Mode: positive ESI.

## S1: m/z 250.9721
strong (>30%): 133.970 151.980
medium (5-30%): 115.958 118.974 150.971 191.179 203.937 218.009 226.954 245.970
Likely inorganic or metal-containing ion. (p = 0.65). Retention time: 11.1 min.

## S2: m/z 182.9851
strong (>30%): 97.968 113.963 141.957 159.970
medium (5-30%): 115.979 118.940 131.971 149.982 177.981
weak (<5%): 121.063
Likely inorganic or metal-containing ion. (p = 0.80). Retention time: 11.0 min.

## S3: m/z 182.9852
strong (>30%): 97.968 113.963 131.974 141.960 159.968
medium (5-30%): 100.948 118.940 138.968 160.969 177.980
Likely inorganic or metal-containing ion. (p = 0.80). Retention time: 11.1 min.

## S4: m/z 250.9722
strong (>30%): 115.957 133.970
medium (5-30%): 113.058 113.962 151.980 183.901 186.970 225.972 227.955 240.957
Likely inorganic or metal-containing ion. (p = 0.80). Retention time: 11.3 min.

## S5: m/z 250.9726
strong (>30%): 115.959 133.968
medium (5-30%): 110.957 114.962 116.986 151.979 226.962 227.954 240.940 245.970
Likely inorganic or metal-containing ion. (p = 0.80). Retention time: 11.3 min.

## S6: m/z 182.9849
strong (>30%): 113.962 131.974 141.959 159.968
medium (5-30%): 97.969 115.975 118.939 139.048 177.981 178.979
Likely inorganic or metal-containing ion. (p = 0.80). Retention time: 11.0 min.

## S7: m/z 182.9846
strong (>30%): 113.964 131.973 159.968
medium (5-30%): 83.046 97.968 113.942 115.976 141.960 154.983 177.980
Likely inorganic or metal-containing ion. (p = 0.80). Retention time: 11.1 min.

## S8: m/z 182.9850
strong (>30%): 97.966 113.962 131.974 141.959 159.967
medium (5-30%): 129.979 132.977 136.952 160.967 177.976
Likely inorganic or metal-containing ion. (p = 0.80). Retention time: 11.1 min.

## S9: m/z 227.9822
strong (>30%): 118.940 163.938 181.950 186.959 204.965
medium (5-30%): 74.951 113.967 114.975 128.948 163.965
Likely inorganic or metal-containing ion. (p = 0.80). Retention time: 11.1 min.

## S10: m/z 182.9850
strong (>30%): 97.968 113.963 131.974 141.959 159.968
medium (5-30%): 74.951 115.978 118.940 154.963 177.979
Likely inorganic or metal-containing ion. (p = 0.80). Retention time: 11.0 min.

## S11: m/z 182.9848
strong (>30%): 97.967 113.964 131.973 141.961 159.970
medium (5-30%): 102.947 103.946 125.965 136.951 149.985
Likely inorganic or metal-containing ion. (p = 0.80). Retention time: 11.2 min.

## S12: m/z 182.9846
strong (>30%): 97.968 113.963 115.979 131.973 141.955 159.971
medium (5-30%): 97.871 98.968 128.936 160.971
Likely inorganic or metal-containing ion. (p = 0.80). Retention time: 11.0 min.

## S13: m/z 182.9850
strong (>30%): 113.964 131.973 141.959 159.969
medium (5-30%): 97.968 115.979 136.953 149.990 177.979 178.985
Likely inorganic or metal-containing ion. (p = 0.80). Retention time: 11.0 min.

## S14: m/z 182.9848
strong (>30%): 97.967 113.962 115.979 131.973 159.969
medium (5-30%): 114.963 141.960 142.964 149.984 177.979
Likely inorganic or metal-containing ion. (p = 0.80). Retention time: 11.0 min.

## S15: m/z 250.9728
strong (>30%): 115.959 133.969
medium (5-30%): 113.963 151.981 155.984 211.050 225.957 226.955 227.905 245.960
Likely inorganic or metal-containing ion. (p = 0.80). Retention time: 11.2 min.

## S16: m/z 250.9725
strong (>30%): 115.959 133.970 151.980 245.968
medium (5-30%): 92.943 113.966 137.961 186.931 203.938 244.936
Likely inorganic or metal-containing ion. (p = 0.80). Retention time: 11.2 min.

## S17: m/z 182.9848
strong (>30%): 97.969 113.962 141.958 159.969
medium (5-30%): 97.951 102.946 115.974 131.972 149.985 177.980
Likely inorganic or metal-containing ion. (p = 0.80). Retention time: 11.1 min.

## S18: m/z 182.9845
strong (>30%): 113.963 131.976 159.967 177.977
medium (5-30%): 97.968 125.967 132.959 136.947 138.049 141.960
Likely inorganic or metal-containing ion. (p = 0.80). Retention time: 11.2 min.

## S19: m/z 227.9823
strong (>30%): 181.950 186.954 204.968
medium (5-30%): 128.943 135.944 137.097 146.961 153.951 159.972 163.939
Likely inorganic or metal-containing ion. (p = 0.80). Retention time: 11.1 min.

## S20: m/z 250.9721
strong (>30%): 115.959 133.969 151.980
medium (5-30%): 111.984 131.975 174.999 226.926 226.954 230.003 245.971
Likely inorganic or metal-containing ion. (p = 0.80). Retention time: 11.2 min.

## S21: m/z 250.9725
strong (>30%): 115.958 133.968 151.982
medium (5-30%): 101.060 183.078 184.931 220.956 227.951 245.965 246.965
Likely inorganic or metal-containing ion. (p = 0.80). Retention time: 11.3 min.

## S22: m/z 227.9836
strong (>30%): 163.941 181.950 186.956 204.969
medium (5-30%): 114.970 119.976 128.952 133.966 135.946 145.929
Likely inorganic or metal-containing ion. (p = 0.80). Retention time: 11.1 min.

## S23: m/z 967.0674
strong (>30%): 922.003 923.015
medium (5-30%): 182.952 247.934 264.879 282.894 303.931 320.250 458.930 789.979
Precursor loses C2H7N to 922.003. Formula: undetermined. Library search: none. Retention time: 10.9 min.

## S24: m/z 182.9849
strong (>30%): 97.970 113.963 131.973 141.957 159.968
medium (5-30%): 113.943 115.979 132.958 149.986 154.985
Likely inorganic or metal-containing ion. (p = 0.80). Retention time: 11.1 min.

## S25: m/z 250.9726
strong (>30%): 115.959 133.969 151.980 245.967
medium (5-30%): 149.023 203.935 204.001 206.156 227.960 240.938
Likely inorganic or metal-containing ion. (p = 0.65). Retention time: 11.2 min.

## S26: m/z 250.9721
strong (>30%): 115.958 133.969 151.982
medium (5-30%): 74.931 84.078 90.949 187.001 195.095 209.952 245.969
Likely inorganic or metal-containing ion. (p = 0.80). Retention time: 11.2 min.

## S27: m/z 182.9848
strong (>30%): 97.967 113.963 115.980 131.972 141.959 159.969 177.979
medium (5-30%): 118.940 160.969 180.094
Likely inorganic or metal-containing ion. (p = 0.80). Retention time: 11.0 min.

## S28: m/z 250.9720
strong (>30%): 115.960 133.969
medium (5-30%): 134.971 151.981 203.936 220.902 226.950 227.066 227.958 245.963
Likely inorganic or metal-containing ion. (p = 0.80). Retention time: 11.2 min.

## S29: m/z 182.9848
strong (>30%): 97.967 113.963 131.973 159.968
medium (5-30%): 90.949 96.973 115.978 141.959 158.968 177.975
Likely inorganic or metal-containing ion. (p = 0.80). Retention time: 10.9 min.

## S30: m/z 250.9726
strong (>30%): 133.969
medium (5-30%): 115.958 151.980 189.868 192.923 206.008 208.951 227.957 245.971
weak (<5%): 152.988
Likely inorganic or metal-containing ion. (p = 0.80). Retention time: 11.3 min.

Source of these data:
Species: Homo sapiens
Instrument: maXis
Extract: 90% ethanol-water
Material: feces (swab extract)
Title: AMG Veg 500 09222016
